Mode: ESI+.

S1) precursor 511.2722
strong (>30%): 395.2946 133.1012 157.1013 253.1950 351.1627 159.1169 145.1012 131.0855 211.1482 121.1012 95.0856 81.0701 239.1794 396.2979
Likely formula C27H42O7S ([M+H]+, ion C27H43O7S+). Eluted at 2.8 min.
Assigned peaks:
81.0701 = C6H9+
95.0856 = C7H11+
131.0855 = C10H11+
133.1012 = C10H13+
145.1012 = C11H13+
157.1013 = C12H13+
159.1169 = C12H15+
211.1482 = C16H19+
239.1794 = C18H23+
253.1950 = C19H25+
351.1627 = C19H27O4S+ (loss of C8H16O3)

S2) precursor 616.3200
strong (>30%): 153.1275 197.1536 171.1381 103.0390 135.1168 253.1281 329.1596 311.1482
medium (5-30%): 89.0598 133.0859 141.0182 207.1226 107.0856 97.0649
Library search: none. Formula candidates: C26H50NO15+, score 0.23. Low-mass fragments fit 135.1168 C10H15+, 107.0856 C8H11+, 103.0390 C4H7O3+, 89.0598 C4H9O2+. Eluted at 2.9 min.

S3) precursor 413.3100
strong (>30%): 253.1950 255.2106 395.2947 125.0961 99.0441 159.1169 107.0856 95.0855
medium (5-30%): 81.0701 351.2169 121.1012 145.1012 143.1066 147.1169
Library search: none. No formula scored well. Low-mass fragments fit 159.1169 C12H15+, 147.1169 C11H15+, 145.1012 C11H13+, 107.0856 C8H11+, 95.0855 C7H11+, 81.0701 C6H9+. Eluted at 2.9 min.

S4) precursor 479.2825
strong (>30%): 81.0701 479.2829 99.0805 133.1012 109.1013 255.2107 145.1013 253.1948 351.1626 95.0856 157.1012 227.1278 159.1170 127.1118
Ion formula probably C27H43O5S+. Eluted at 2.9 min.
Assigned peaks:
81.0701 = C6H9+
95.0856 = C7H11+
99.0805 = C6H11O+
109.1013 = C8H13+
127.1118 = C8H15O+
133.1012 = C10H13+
145.1013 = C11H13+
157.1012 = C12H13+
159.1170 = C12H15+
227.1278 = C12H19O4+
253.1948 = C19H25+
255.2107 = C19H27+
351.1626 = C19H27O4S+ (loss of C8H16O)
479.2829 = C27H43O5S+ (precursor)

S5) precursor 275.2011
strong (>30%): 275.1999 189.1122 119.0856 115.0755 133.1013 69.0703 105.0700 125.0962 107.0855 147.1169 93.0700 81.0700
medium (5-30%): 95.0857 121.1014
Ion formula C18H27O2+; adduct and structure open. Likely class: Fatty Acyls. Eluted at 2.9 min.
Assigned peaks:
69.0703 = C5H9+
81.0700 = C6H9+ (loss of C12H18O2)
93.0700 = C7H9+ (loss of C11H18O2)
95.0857 = C7H11+ (loss of C11H16O2)
105.0700 = C8H9+ (loss of C10H18O2)
107.0855 = C8H11+ (loss of C10H16O2)
115.0755 = C6H11O2+ (loss of C12H16)
119.0856 = C9H11+ (loss of C9H16O2)
125.0962 = C8H13O+ (loss of C10H14O)
133.1013 = C10H13+ (loss of C8H14O2)
147.1169 = C11H15+ (loss of C7H12O2)
275.1999 = C18H27O2+ (precursor)

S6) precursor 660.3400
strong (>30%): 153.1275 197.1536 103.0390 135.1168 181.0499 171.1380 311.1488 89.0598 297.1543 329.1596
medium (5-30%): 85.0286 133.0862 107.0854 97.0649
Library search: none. Formula candidates: C35H50NO11+, score 0.12. Low-mass fragments fit 135.1168 C10H15+, 107.0854 C8H11+, 103.0390 C4H7O3+, 89.0598 C4H9O2+, 85.0286 C4H5O2+. Eluted at 2.9 min.

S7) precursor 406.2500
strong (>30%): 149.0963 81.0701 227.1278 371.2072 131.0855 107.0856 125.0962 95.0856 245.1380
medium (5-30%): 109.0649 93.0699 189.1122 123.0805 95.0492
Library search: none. No formula scored well. Low-mass fragments fit 131.0855 C10H11+, 107.0856 C8H11+, 95.0856 C7H11+, 93.0699 C7H9+, 81.0701 C6H9+. Eluted at 2.9 min.

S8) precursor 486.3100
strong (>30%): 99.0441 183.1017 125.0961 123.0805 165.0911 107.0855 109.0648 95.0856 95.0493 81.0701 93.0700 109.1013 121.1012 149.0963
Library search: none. No formula scored well. Low-mass fragments fit 109.1013 C8H13+, 107.0855 C8H11+, 95.0856 C7H11+, 93.0700 C7H9+, 81.0701 C6H9+. Eluted at 2.9 min.

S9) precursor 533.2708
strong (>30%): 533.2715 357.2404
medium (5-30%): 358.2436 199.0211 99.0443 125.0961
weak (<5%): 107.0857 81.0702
Ion formula probably C27H42NaO9+. Eluted at 2.9 min.
Assigned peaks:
81.0702 = C6H9+
99.0443 = C5H7O2+
107.0857 = C8H11+
125.0961 = C8H13O+
199.0211 = C6H8NaO6+
357.2404 = C21H34NaO3+ (loss of C6H8O6)
533.2715 = C27H42NaO9+ (precursor)

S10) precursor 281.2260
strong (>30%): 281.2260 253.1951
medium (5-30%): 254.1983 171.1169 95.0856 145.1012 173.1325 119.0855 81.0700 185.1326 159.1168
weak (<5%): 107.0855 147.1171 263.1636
Ion formula probably C21H29+. Eluted at 2.9 min.
Assigned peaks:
81.0700 = C6H9+
95.0856 = C7H11+ (loss of C14H18)
107.0855 = C8H11+ (loss of C13H18)
119.0855 = C9H11+ (loss of C12H18)
145.1012 = C11H13+ (loss of C10H16)
147.1171 = C11H15+ (loss of C10H14)
159.1168 = C12H15+ (loss of C9H14)
171.1169 = C13H15+ (loss of C8H14)
173.1325 = C13H17+ (loss of C8H12)
185.1326 = C14H17+ (loss of C7H12)
253.1951 = C19H25+ (loss of C2H4)
281.2260 = C21H29+ (precursor)

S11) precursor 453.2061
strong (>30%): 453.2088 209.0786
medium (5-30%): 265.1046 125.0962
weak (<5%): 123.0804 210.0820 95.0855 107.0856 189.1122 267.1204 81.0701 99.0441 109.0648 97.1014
Likely formula C21H34O9 ([M+Na]+, ion C21H34NaO9+). Eluted at 2.9 min.
Assigned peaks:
81.0701 = C6H9+
95.0855 = C7H11+
97.1014 = C7H13+
99.0441 = C5H7O2+
107.0856 = C8H11+
109.0648 = C7H9O+
123.0804 = C8H11O+
125.0962 = C8H13O+
189.1122 = C9H17O4+
209.0786 = C9H14NaO4+
265.1046 = C12H18NaO5+ (loss of C9H16O4)
267.1204 = C12H20NaO5+ (loss of C9H14O4)
453.2088 = C21H34NaO9+ (precursor)

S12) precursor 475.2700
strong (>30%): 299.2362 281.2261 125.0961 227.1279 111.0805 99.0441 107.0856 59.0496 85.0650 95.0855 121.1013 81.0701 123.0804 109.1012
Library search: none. Formula candidates: C27H39O7+, score 0.49. Losses from the precursor: C6H8O6 to 299.2362. Low-mass fragments fit 109.1012 C8H13+, 107.0856 C8H11+, 95.0855 C7H11+, 81.0701 C6H9+, 59.0496 C3H7O+. Eluted at 2.9 min.

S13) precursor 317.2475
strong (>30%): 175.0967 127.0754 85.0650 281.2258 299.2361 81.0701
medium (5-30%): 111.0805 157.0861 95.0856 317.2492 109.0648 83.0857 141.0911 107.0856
Likely formula C21H32O2 ([M+H]+, ion C21H33O2+). Eluted at 2.9 min.
Chance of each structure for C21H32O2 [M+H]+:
5beta-pregnan-3,20-dione, CC(=O)C1CCC2C3CCC4CC(=O)CCC4(C)C3CCC12C: 0.20
not listed: 0.80
Assigned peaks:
81.0701 = C6H9+
83.0857 = C6H11+
85.0650 = C5H9O+
95.0856 = C7H11+
107.0856 = C8H11+
109.0648 = C7H9O+
111.0805 = C7H11O+
127.0754 = C7H11O2+ (loss of C14H22)
141.0911 = C8H13O2+ (loss of C13H20)
281.2258 = C21H29+ (loss of 2 H2O)
299.2361 = C21H31O+ (loss of H2O)
317.2492 = C21H33O2+ (precursor)

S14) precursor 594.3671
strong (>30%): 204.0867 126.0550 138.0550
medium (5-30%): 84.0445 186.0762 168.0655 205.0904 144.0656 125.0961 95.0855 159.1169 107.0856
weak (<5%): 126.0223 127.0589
[M+H]+ of C32H51NO9; a weak lead is CC(=O)NC1C(OC2C=C3CC(O)CCC3(C)C3CCC4(C)C(C(C)CCC(=O)O)CCC4C23)OC(CO)C(O)C1O or something close to it. Eluted at 2.9 min.
Chance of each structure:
CC(=O)NC1C(OC2C=C3CC(O)CCC3(C)C3CCC4(C)C(C(C)CCC(=O)O)CCC4C23)OC(CO)C(O)C1O as [M+H]+: 0.34
CC(=O)NC1C(OC2CCC3(C)C(C2)C(O)C(O)C2C4CCC(C(C)CCC(=O)O)C4(C)CCC23)OC(CO)C(O)C1O as [M+H-H2O]+: 0.08
not listed: 0.58
Assigned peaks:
84.0445 = C4H6NO+
95.0855 = C7H11+
107.0856 = C8H11+
125.0961 = C8H13O+
126.0550 = C6H8NO2+
138.0550 = C7H8NO2+
144.0656 = C6H10NO3+
159.1169 = C12H15+
168.0655 = C8H10NO3+
186.0762 = C8H12NO4+
204.0867 = C8H14NO5+

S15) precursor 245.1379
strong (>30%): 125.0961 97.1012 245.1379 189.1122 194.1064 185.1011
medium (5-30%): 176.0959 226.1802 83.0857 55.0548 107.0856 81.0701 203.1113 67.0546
Ion formula probably C12H21O5+. Eluted at 3.0 min.
Assigned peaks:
55.0548 = C4H7+ (loss of C8H14O5)
67.0546 = C5H7+ (loss of C7H14O5)
81.0701 = C6H9+ (loss of C6H12O5)
83.0857 = C6H11+ (loss of C6H10O5)
97.1012 = C7H13+ (loss of C5H8O5)
107.0856 = C8H11+ (loss of C4H10O5)
125.0961 = C8H13O+ (loss of C4H8O4)
189.1122 = C9H17O4+ (loss of C3H4O)
245.1379 = C12H21O5+ (precursor)

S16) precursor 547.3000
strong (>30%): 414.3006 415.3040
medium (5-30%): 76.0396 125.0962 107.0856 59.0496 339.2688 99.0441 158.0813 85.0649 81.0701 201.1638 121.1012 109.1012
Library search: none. No formula scored well. Low-mass fragments fit 109.1012 C8H13+, 107.0856 C8H11+, 81.0701 C6H9+, 76.0396 C2H6NO2+, 59.0496 C3H7O+. Eluted at 3.0 min.

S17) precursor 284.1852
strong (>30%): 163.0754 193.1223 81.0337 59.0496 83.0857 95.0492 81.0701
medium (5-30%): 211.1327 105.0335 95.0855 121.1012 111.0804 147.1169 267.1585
Likely formula C15H22O4 ([M+NH4]+, ion C15H26NO4+). Eluted at 3.0 min.
Assigned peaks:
59.0496 = C3H7O+
81.0337 = C5H5O+
81.0701 = C6H9+
83.0857 = C6H11+
95.0492 = C6H7O+ (loss of C9H19NO3)
95.0855 = C7H11+ (loss of C8H15NO4)
105.0335 = C7H5O+ (loss of C8H21NO3)
111.0804 = C7H11O+ (loss of C8H15NO3)
147.1169 = C11H15+ (loss of C4H11NO4)
193.1223 = C12H17O2+ (loss of C3H9NO2)
211.1327 = C12H19O3+ (loss of C3H7NO)
267.1585 = C15H23O4+ (loss of NH3)

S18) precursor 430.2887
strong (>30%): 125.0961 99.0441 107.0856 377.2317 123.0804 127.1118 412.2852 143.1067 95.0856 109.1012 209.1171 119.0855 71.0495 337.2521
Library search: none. No formula scored well. Low-mass fragments fit 119.0855 C9H11+, 109.1012 C8H13+, 107.0856 C8H11+, 95.0856 C7H11+. Eluted at 3.0 min.

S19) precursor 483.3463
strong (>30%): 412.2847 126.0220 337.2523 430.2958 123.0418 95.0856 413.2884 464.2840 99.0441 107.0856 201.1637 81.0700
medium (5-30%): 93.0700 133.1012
Likely glycocholic acid, CC(CCC(=O)NCC(=O)O)C1CCC2C3C(O)CC4CC(O)CCC4(C)C3CC(O)C12C or a close isomer (C26H43NO6, [M+NH4]+). This scan alone may not settle the call. Eluted at 3.0 min.
Chance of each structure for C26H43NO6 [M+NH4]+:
glycocholic acid, CC(CCC(=O)NCC(=O)O)C1CCC2C3C(O)CC4CC(O)CCC4(C)C3CC(O)C12C: 0.15
CC(CCC(=O)NCC(=O)O)C1CCC2C3(O)CCC4CC(O)CCC4(C)C3CC(O)C12C: 0.08
glycohyocholic acid, CC(CCC(=O)NCC(=O)O)C1CCC2C3C(O)C(O)C4CC(O)CCC4(C)C3CCC12C: 0.08
CC(CCC(=O)NCC(=O)O)C1CCC2C3CC(O)C4CC(O)CCC4(C)C3CC(O)C12C: 0.05
not listed: 0.64
Assigned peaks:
81.0700 = C6H9+
93.0700 = C7H9+
95.0856 = C7H11+
99.0441 = C5H7O2+
107.0856 = C8H11+
133.1012 = C10H13+
201.1637 = C15H21+
337.2523 = C24H33O+ (loss of C2H14N2O5)
412.2847 = C26H38NO3+ (loss of H9NO3)
430.2958 = C26H40NO4+ (loss of 2 H2O + NH3)

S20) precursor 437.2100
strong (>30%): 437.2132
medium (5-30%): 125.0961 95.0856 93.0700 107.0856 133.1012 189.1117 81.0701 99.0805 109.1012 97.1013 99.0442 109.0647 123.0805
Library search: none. Formula candidates: C22H33N2O5S+, score 0.16. Low-mass fragments fit 133.1012 C10H13+, 109.1012 C8H13+, 107.0856 C8H11+, 97.1013 C7H13+, 95.0856 C7H11+, 93.0700 C7H9+, 81.0701 C6H9+. Eluted at 3.0 min.

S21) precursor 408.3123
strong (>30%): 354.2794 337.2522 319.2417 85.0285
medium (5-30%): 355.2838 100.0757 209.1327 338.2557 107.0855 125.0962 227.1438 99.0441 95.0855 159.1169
[M+H]+ of C24H41NO4; a weak lead is CC(CCC(N)=O)C1CCC2C3C(O)CC4CC(O)CCC4(C)C3CC(O)C12C or something close to it. Likely class: Steroids and steroid derivatives. Eluted at 3.0 min.
Chance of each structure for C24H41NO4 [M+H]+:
CC(CCC(N)=O)C1CCC2C3C(O)CC4CC(O)CCC4(C)C3CC(O)C12C: 0.40
not listed: 0.60
Assigned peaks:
85.0285 = C4H5O2+
95.0855 = C7H11+
99.0441 = C5H7O2+
100.0757 = C5H10NO+
107.0855 = C8H11+
125.0962 = C8H13O+
159.1169 = C12H15+
209.1327 = C16H17+ (loss of C8H25NO4)
319.2417 = C24H31+ (loss of H11NO4)
337.2522 = C24H33O+ (loss of H9NO3)
354.2794 = C24H36NO+ (loss of 3 H2O)

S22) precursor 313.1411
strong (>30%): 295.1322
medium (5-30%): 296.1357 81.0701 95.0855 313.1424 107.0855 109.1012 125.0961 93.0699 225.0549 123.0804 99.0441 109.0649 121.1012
Likely formula C19H20O4 ([M+H]+, ion C19H21O4+). Eluted at 3.0 min.
Assigned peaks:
81.0701 = C6H9+
93.0699 = C7H9+
95.0855 = C7H11+
99.0441 = C5H7O2+
107.0855 = C8H11+
109.0649 = C7H9O+
109.1012 = C8H13+
123.0804 = C8H11O+ (loss of C11H10O3)
125.0961 = C8H13O+ (loss of C11H8O3)
225.0549 = C14H9O3+ (loss of C5H12O)
295.1322 = C19H19O3+ (loss of H2O)
313.1424 = C19H21O4+ (precursor)

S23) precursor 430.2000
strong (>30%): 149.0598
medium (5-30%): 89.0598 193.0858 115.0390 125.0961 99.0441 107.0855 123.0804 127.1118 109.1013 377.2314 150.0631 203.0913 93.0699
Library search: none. Formula candidates: C27H28NO4+, score 0.16. Low-mass fragments fit 115.0390 C5H7O3+, 109.1013 C8H13+, 107.0855 C8H11+, 93.0699 C7H9+, 89.0598 C4H9O2+. Eluted at 3.1 min.

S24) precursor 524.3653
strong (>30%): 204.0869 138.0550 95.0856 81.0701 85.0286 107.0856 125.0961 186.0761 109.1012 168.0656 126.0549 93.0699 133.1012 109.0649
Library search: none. No formula scored well. Low-mass fragments fit 133.1012 C10H13+, 109.1012 C8H13+, 107.0856 C8H11+, 95.0856 C7H11+, 93.0699 C7H9+, 85.0286 C4H5O2+, 81.0701 C6H9+. Eluted at 3.1 min.

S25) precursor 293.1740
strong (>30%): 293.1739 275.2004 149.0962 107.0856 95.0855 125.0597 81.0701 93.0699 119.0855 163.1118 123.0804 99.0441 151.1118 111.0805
Ion formula C17H25O4+; adduct and structure open. Eluted at 3.1 min.
Assigned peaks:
81.0701 = C6H9+
93.0699 = C7H9+
95.0855 = C7H11+ (loss of C10H14O4)
99.0441 = C5H7O2+ (loss of C12H18O2)
107.0856 = C8H11+ (loss of C9H14O4)
111.0805 = C7H11O+ (loss of C10H14O3)
119.0855 = C9H11+ (loss of C8H14O4)
123.0804 = C8H11O+ (loss of C9H14O3)
125.0597 = C7H9O2+ (loss of C10H16O2)
149.0962 = C10H13O+ (loss of C7H12O3)
151.1118 = C10H15O+ (loss of C7H10O3)
163.1118 = C11H15O+ (loss of C6H10O3)
293.1739 = C17H25O4+ (precursor)

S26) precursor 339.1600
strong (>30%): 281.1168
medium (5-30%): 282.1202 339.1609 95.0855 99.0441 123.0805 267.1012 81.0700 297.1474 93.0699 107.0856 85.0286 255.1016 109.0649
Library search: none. Formula candidates: C21H23O4+, score 0.54. If C21H23O4+: fragment formulas: 297.1474 C19H21O3+, 281.1168 C18H17O3+, 267.1012 C17H15O3+, 255.1016 C16H15O3+, 123.0805 C8H11O+, 109.0649 C7H9O+, 107.0856 C8H11+, 99.0441 C5H7O2+, 95.0855 C7H11+, 93.0699 C7H9+, 85.0286 C4H5O2+, 81.0700 C6H9+. Eluted at 3.1 min.

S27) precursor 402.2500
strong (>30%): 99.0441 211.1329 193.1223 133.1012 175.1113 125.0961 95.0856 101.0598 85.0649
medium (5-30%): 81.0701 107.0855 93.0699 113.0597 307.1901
Likely formula C20H32O7 ([M+NH4]+, ion C20H36NO7+). Eluted at 3.1 min.
Assigned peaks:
81.0701 = C6H9+
85.0649 = C5H9O+
93.0699 = C7H9+
95.0856 = C7H11+
99.0441 = C5H7O2+
101.0598 = C5H9O2+
107.0855 = C8H11+
113.0597 = C6H9O2+
125.0961 = C8H13O+
133.1012 = C10H13+
175.1113 = C12H15O+
193.1223 = C12H17O2+
211.1329 = C12H19O3+ (loss of C8H17NO4)
307.1901 = C18H27O4+ (loss of C2H9NO3)

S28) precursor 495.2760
strong (>30%): 97.1012 351.1627 351.3047 253.1949 133.1012 95.0856 145.1012 159.1169 109.1012 81.0701 55.0548 157.1013 121.1012 147.1168
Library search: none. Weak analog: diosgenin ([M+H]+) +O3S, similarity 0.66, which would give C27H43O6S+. Formula candidates: C27H43O6S+, score 0.35. Low-mass fragments fit 159.1169 C12H15+, 157.1013 C12H13+, 147.1168 C11H15+, 145.1012 C11H13+, 133.1012 C10H13+, 109.1012 C8H13+, 97.1012 C7H13+, 95.0856 C7H11+, 81.0701 C6H9+, 55.0548 C4H7+. Eluted at 3.1 min.

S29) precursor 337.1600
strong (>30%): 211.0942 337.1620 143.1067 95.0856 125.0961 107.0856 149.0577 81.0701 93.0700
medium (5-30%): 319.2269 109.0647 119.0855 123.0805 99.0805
Ion formula probably C16H26NaO6+. Eluted at 3.1 min.
Assigned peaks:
81.0701 = C6H9+
93.0700 = C7H9+
95.0856 = C7H11+
99.0805 = C6H11O+
107.0856 = C8H11+
109.0647 = C7H9O+
119.0855 = C9H11+
123.0805 = C8H11O+
125.0961 = C8H13O+
143.1067 = C8H15O2+ (loss of C8H11NaO4)
149.0577 = C7H10NaO2+ (loss of C9H16O4)
211.0942 = C9H16NaO4+ (loss of C7H10O2)
337.1620 = C16H26NaO6+ (precursor)

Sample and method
Organism: Homo sapiens
MS platform: Q Exactive
This injection: method: C18 reverse phase, positive ESI, Q Exactive; time: day 4; extract: ethanol-water (9:1); material: feces
